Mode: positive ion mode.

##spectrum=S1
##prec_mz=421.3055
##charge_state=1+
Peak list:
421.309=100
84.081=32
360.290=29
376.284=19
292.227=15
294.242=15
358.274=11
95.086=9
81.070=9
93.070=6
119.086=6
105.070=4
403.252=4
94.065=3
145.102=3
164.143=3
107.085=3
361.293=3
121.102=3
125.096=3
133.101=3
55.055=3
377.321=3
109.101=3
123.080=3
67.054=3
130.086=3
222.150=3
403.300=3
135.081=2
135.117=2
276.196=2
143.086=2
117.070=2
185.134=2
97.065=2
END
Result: Formula candidates: C24H41N2O4+ (score 0.77, explains 87%). The first would be C24H40N2O4 as [M+H]+. Under C24H41N2O4+: assigned ions: 376.284 C23H38NO3+, 360.290 C23H38NO2+, 358.274 C23H36NO2+, 294.242 C18H32NO2+, 292.227 C18H30NO2+, 276.196 C17H26NO2+, 164.143 C11H18N+, 145.102 C11H13+, 143.086 C11H11+, 135.117 C10H15+, 135.081 C9H11O+, 133.101 C10H13+, 130.086 C6H12NO2+, 125.096 C8H13O+, 123.080 C8H11O+, 121.102 C9H13+, 119.086 C9H11+, 117.070 C9H9+, 109.101 C8H13+, 107.085 C8H11+, 105.070 C8H9+, 97.065 C6H9O+, 95.086 C7H11+, 94.065 C6H8N+, 93.070 C7H9+, 84.081 C5H10N+, 81.070 C6H9+, 67.054 C5H7+, 55.055 C4H7+. Precursor loses CH3NO to 376.284. Observed at 250 s.

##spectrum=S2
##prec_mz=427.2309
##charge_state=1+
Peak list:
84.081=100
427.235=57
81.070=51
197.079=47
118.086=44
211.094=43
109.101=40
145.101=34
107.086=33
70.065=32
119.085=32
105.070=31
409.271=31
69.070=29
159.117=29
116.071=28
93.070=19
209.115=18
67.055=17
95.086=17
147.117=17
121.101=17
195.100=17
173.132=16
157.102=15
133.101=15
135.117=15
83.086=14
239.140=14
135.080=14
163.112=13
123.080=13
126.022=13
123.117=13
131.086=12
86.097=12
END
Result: Fragments with one fitting formula: 173.132 C13H17+, 163.112 C11H15O+, 159.117 C12H15+, 157.102 C12H13+, 147.117 C11H15+, 145.101 C11H13+, 135.117 C10H15+, 135.080 C9H11O+, 133.101 C10H13+, 131.086 C10H11+, 123.117 C9H15+, 121.101 C9H13+, 119.085 C9H11+, 118.086 C5H12NO2+, 116.071 C5H10NO2+, 109.101 C8H13+, 107.086 C8H11+, 105.070 C8H9+, 95.086 C7H11+, 93.070 C7H9+, 86.097 C5H12N+, 84.081 C5H10N+, 83.086 C6H11+, 81.070 C6H9+, 70.065 C4H8N+, 69.070 C5H9+, 67.055 C5H7+. Often a marker: 84.081 (lysine or pipecolate immonium), 70.065 (proline immonium); isomers are possible. Observed at 241 s.

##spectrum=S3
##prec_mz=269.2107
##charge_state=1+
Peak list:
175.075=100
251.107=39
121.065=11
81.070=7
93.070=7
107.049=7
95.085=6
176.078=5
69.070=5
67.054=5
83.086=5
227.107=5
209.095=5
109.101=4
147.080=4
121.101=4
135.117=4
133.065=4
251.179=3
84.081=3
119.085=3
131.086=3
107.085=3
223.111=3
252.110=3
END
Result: Tentative composition C16H29O3+. This ion alone may not settle the call. Much of the strong signal is not assigned to this ion. Observed at 245 s.

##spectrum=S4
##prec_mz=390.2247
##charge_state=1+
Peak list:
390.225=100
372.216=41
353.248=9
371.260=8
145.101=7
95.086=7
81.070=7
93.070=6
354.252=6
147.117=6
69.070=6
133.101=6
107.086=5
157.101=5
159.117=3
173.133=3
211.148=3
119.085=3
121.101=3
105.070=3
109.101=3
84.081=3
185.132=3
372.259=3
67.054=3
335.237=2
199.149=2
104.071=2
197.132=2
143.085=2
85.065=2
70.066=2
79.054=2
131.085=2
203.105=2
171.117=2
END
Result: Tentative composition C20H33NNaO5+. Confidence 0.51. Observed at 249 s.
Peak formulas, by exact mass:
  m/z 67.054 C5H7+
  m/z 69.070 C5H9+
  m/z 70.066 C4H8N+
  m/z 79.054 C6H7+
  m/z 81.070 C6H9+
  m/z 84.081 C5H10N+
  m/z 85.065 C5H9O+
  m/z 93.070 C7H9+
  m/z 95.086 C7H11+
  m/z 104.071 C4H10NO2+
  m/z 105.070 C8H9+
  m/z 107.086 C8H11+
  m/z 109.101 C8H13+
  m/z 119.085 C9H11+
  m/z 121.101 C9H13+
  m/z 131.085 C10H11+
  m/z 133.101 C10H13+
  m/z 143.085 C11H11+
  m/z 145.101 C11H13+
  m/z 147.117 C11H15+
  m/z 157.101 C12H13+
  m/z 159.117 C12H15+
  m/z 171.117 C13H15+
  m/z 173.133 C13H17+
  m/z 185.132 C14H17+
  m/z 197.132 C15H17+
  m/z 199.149 C15H19+
  m/z 203.105 C11H16NaO2+
  m/z 211.148 C16H19+
  m/z 372.216 C20H31NNaO4+ (H2O lost)
  m/z 390.225 precursor

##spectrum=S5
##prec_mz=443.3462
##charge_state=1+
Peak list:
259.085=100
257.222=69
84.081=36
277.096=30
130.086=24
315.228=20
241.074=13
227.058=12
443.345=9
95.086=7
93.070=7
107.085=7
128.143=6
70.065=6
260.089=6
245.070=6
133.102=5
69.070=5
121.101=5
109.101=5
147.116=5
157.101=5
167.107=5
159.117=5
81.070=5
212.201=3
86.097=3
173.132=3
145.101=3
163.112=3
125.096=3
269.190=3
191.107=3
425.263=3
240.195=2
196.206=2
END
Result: Tentative composition C24H47N2O5+. A better scan would help confirm this. Observed at 246 s.

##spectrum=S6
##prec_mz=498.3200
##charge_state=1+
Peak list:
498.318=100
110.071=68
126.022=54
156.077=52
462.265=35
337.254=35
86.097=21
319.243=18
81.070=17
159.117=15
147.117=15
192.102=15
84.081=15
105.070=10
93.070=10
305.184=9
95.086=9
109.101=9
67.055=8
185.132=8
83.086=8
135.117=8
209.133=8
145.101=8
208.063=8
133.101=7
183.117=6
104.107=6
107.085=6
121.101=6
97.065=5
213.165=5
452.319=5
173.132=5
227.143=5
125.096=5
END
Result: Fragments with one fitting formula: 173.132 C13H17+, 159.117 C12H15+, 156.077 C6H10N3O2+, 147.117 C11H15+, 145.101 C11H13+, 135.117 C10H15+, 133.101 C10H13+, 125.096 C8H13O+, 121.101 C9H13+, 110.071 C5H8N3+, 109.101 C8H13+, 107.085 C8H11+, 105.070 C8H9+, 104.107 C5H14NO+, 97.065 C6H9O+, 95.086 C7H11+, 93.070 C7H9+, 86.097 C5H12N+, 84.081 C5H10N+, 83.086 C6H11+, 81.070 C6H9+, 67.055 C5H7+. Often a marker: 110.071 (histidine immonium), 86.097 (leucine or isoleucine immonium), 84.081 (lysine or pipecolate immonium); isomers are possible. Observed at 249 s.

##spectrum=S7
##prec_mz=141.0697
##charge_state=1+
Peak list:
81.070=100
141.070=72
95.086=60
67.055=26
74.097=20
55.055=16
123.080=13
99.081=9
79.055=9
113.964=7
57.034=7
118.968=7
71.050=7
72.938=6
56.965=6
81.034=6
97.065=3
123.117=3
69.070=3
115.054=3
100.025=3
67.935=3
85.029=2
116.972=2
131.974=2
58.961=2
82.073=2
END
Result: Tentative composition C11H9+. Observed at 243 s.

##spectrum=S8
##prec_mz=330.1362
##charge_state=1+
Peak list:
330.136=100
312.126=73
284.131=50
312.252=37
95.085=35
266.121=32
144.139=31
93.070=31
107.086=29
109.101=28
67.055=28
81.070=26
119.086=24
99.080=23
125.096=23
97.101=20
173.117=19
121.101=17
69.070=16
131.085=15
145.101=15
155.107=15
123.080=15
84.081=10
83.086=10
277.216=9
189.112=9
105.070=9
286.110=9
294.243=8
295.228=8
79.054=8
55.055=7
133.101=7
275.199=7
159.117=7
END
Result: Tentative composition C15H24NO5S+. Confidence 0.59. Observed at 243 s.
Peak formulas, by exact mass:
  m/z 55.055 C4H7+
  m/z 67.055 C5H7+
  m/z 69.070 C5H9+
  m/z 79.054 C6H7+
  m/z 81.070 C6H9+
  m/z 83.086 C6H11+
  m/z 84.081 C5H10N+
  m/z 93.070 C7H9+
  m/z 95.085 C7H11+
  m/z 97.101 C7H13+
  m/z 99.080 C6H11O+
  m/z 105.070 C8H9+
  m/z 107.086 C8H11+
  m/z 109.101 C8H13+
  m/z 119.086 C9H11+
  m/z 121.101 C9H13+
  m/z 123.080 C8H11O+
  m/z 125.096 C8H13O+
  m/z 131.085 C10H11+
  m/z 133.101 C10H13+
  m/z 144.139 C8H18NO+
  m/z 145.101 C11H13+
  m/z 155.107 C9H15O2+
  m/z 159.117 C12H15+
  m/z 173.117 C9H17O3+
  m/z 189.112 C9H17O4+
  m/z 266.121 C14H20NO2S+ (CH2O2 + H2O lost)
  m/z 284.131 C14H22NO3S+ (CH2O2 lost)
  m/z 286.110 C13H20NO4S+ (C2H4O lost)
  m/z 312.126 C15H22NO4S+ (H2O lost)
  m/z 330.136 precursor

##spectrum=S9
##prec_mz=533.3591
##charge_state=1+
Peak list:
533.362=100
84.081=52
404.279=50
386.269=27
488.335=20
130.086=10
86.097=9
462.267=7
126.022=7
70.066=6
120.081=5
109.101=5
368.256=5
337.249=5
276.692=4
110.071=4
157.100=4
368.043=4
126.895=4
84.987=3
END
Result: Formula candidates: C30H49N2O6+ (score 0.12, explains 70%). Fragments with one fitting formula: 130.086 C6H12NO2+, 120.081 C8H10N+, 110.071 C5H8N3+, 109.101 C8H13+, 86.097 C5H12N+, 84.081 C5H10N+, 70.066 C4H8N+. Often a marker: 86.097 (leucine or isoleucine immonium), 84.081 (lysine or pipecolate immonium); isomers are possible. Observed at 243 s.

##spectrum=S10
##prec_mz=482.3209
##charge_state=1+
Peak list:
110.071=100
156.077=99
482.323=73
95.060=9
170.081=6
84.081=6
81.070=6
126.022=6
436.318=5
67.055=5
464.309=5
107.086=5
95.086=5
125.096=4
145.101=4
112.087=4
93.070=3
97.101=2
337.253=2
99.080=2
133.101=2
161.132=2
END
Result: Formula candidates: C25H44N3O6+ (score 0.55, explains 92%). The first would be C25H43N3O6 as [M+H]+. Under C25H44N3O6+: peaks explained: 436.318 C24H42N3O4+, 170.081 C8H12NO3+, 156.077 C6H10N3O2+, 125.096 C8H13O+, 110.071 C5H8N3+, 107.086 C8H11+, 95.086 C7H11+, 95.060 C5H7N2+, 84.081 C5H10N+, 81.070 C6H9+, 67.055 C5H7+. Observed at 244 s.

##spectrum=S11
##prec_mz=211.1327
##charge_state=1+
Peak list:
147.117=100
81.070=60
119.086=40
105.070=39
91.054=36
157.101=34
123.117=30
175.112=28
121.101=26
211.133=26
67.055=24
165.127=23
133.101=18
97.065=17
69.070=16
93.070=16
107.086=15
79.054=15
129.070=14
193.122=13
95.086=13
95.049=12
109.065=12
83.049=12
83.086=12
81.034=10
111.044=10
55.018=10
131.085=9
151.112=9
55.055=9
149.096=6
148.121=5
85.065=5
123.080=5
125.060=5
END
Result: Tentatively the lipid FA 12:2;O2 (C12H20O4, [M+H-H2O]+). Confidence 0.50. Observed at 241 s.
Peak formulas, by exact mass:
  m/z 55.018 C3H3O+
  m/z 55.055 C4H7+
  m/z 67.055 C5H7+
  m/z 69.070 C5H9+
  m/z 79.054 C6H7+
  m/z 81.034 C5H5O+
  m/z 81.070 C6H9+
  m/z 83.049 C5H7O+
  m/z 83.086 C6H11+
  m/z 85.065 C5H9O+
  m/z 91.054 C7H7+
  m/z 93.070 C7H9+
  m/z 95.049 C6H7O+
  m/z 95.086 C7H11+
  m/z 97.065 C6H9O+
  m/z 105.070 C8H9+
  m/z 107.086 C8H11+
  m/z 109.065 C7H9O+
  m/z 111.044 C6H7O2+
  m/z 119.086 C9H11+ (C3H8O3 lost)
  m/z 121.101 C9H13+ (C3H6O3 lost)
  m/z 123.080 C8H11O+ (C4H8O2 lost)
  m/z 123.117 C9H15+ (C3H4O3 lost)
  m/z 125.060 C7H9O2+ (C5H10O lost)
  m/z 129.070 C10H9+ (C2H10O3 lost)
  m/z 131.085 C10H11+ (C2H8O3 lost)
  m/z 133.101 C10H13+ (C2H6O3 lost)
  m/z 147.117 C11H15+ (CH2O2 + H2O lost)
  m/z 149.096 C10H13O+ (C2H6O2 lost)
  m/z 151.112 C10H15O+ (C2H4O2 lost)
  m/z 157.101 C12H13+ (3 H2O lost)
  m/z 165.127 C11H17O+ (CH2O2 lost)
  m/z 175.112 C12H15O+ (2 H2O lost)
  m/z 193.122 C12H17O2+ (H2O lost)
  m/z 211.133 precursor

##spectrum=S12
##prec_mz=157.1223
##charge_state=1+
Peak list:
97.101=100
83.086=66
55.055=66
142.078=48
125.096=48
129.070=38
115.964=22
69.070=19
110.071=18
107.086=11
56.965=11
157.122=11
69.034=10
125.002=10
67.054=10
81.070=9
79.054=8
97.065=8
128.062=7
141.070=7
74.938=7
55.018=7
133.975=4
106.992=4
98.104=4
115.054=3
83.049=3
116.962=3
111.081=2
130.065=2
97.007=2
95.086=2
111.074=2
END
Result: Tentative composition C9H17O2+. Confidence 0.74. Observed at 248 s.
Peak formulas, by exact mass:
  m/z 55.018 C3H3O+
  m/z 55.055 C4H7+
  m/z 67.054 C5H7+ (C4H10O2 lost)
  m/z 69.034 C4H5O+ (C5H12O lost)
  m/z 69.070 C5H9+ (C4H8O2 lost)
  m/z 79.054 C6H7+ (C3H10O2 lost)
  m/z 81.070 C6H9+ (C3H8O2 lost)
  m/z 83.086 C6H11+ (C3H6O2 lost)
  m/z 97.065 C6H9O+ (C3H8O lost)
  m/z 97.101 C7H13+ (C2H4O2 lost)
  m/z 107.086 C8H11+ (CH6O2 lost)
  m/z 125.096 C8H13O+ (CH4O lost)
  m/z 157.122 precursor

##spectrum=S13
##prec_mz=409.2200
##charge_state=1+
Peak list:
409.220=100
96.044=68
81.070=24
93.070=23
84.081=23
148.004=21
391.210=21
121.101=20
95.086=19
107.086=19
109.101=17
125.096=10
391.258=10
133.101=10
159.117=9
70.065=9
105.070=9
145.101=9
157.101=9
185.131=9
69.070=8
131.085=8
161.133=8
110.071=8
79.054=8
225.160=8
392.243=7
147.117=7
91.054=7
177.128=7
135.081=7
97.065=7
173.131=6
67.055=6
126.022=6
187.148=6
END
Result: Precursor loses H2O to 391.210. Fragments with one fitting formula: 161.133 C12H17+, 159.117 C12H15+, 157.101 C12H13+, 147.117 C11H15+, 145.101 C11H13+, 135.081 C9H11O+, 133.101 C10H13+, 131.085 C10H11+, 125.096 C8H13O+, 121.101 C9H13+, 110.071 C5H8N3+, 109.101 C8H13+, 107.086 C8H11+, 105.070 C8H9+, 97.065 C6H9O+, 96.044 C5H6NO+, 95.086 C7H11+, 93.070 C7H9+, 91.054 C7H7+, 84.081 C5H10N+, 81.070 C6H9+, 79.054 C6H7+, 70.065 C4H8N+, 69.070 C5H9+, 67.055 C5H7+. Often a marker: 84.081 (lysine or pipecolate immonium); isomers are possible. Observed at 241 s.

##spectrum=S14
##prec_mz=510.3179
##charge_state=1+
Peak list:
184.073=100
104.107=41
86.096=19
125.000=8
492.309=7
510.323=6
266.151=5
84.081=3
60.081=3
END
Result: Tentatively the lipid LPC 16:1;O (C24H48NO8P, [M+H]+). Confidence 0.95. Observed at 248 s.
Peak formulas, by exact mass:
  m/z 86.096 C5H12N+
  m/z 104.107 C5H14NO+
  m/z 125.000 C2H6O4P+
  m/z 184.073 C5H15NO4P+
  m/z 266.151 C11H25NO4P+
  m/z 492.309 C24H47NO7P+ (H2O lost)
  m/z 510.323 precursor

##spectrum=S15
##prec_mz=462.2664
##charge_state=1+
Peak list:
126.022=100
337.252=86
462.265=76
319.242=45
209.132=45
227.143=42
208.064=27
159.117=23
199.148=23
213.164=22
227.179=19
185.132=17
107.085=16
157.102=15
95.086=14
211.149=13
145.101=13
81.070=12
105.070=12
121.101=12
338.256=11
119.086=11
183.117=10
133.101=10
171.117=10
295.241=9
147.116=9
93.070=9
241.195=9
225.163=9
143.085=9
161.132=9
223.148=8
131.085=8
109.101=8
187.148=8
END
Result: Tentative composition C26H40NO4S+. Confidence 0.64. Observed at 244 s.
Peak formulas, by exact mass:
  m/z 81.070 C6H9+
  m/z 93.070 C7H9+
  m/z 95.086 C7H11+
  m/z 105.070 C8H9+
  m/z 107.085 C8H11+
  m/z 109.101 C8H13+
  m/z 119.086 C9H11+
  m/z 121.101 C9H13+
  m/z 126.022 C2H8NO3S+
  m/z 131.085 C10H11+
  m/z 133.101 C10H13+
  m/z 143.085 C11H11+
  m/z 145.101 C11H13+
  m/z 147.116 C11H15+
  m/z 157.102 C12H13+
  m/z 159.117 C12H15+
  m/z 161.132 C12H17+
  m/z 171.117 C13H15+
  m/z 183.117 C14H15+
  m/z 185.132 C14H17+
  m/z 187.148 C14H19+
  m/z 199.148 C15H19+
  m/z 208.064 C7H14NO4S+
  m/z 209.132 C16H17+
  m/z 211.149 C16H19+
  m/z 213.164 C16H21+
  m/z 223.148 C17H19+
  m/z 225.163 C17H21+
  m/z 227.143 C16H19O+
  m/z 227.179 C17H23+
  m/z 241.195 C18H25+
  m/z 295.241 C22H31+
  m/z 319.242 C24H31+
  m/z 337.252 C24H33O+
  m/z 462.265 precursor

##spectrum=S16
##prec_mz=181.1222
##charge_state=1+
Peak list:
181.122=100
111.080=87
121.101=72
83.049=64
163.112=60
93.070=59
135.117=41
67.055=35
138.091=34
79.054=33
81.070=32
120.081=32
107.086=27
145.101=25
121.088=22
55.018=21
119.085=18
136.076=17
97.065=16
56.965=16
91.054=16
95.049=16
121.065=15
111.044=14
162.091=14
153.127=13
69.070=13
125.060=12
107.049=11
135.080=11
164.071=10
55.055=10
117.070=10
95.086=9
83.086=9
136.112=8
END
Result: Formula candidates: C11H17O2+ (score 0.94, explains 79%). Under C11H17O2+: peaks explained: 163.112 C11H15O+, 153.127 C10H17O+, 145.101 C11H13+, 135.117 C10H15+, 135.080 C9H11O+, 125.060 C7H9O2+, 121.101 C9H13+, 121.065 C8H9O+, 119.085 C9H11+, 117.070 C9H9+, 111.080 C7H11O+, 111.044 C6H7O2+, 107.086 C8H11+, 107.049 C7H7O+, 97.065 C6H9O+, 95.086 C7H11+, 95.049 C6H7O+, 93.070 C7H9+, 91.054 C7H7+, 83.086 C6H11+, 83.049 C5H7O+, 81.070 C6H9+, 79.054 C6H7+, 69.070 C5H9+, 67.055 C5H7+, 55.055 C4H7+, 55.018 C3H3O+. Precursor loses H2O to 163.112, 2 H2O to 145.101, CH2O2 to 135.117, C2H4O2 to 121.101. Observed at 250 s.

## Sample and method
Organism or sample type: Mus musculus
MS platform: Q Exactive
Sample metadata: method: C18 reverse phase, positive mode, Q Exactive; sleep: ad libitum; time: post stress; strain: C57BL/6N; material: stool; latitude and longitude as deposited: 42.06 N, 87.67 W; extract: methanol-water (1:1); treatment: MV
Dataset: ONR Primary - Stool
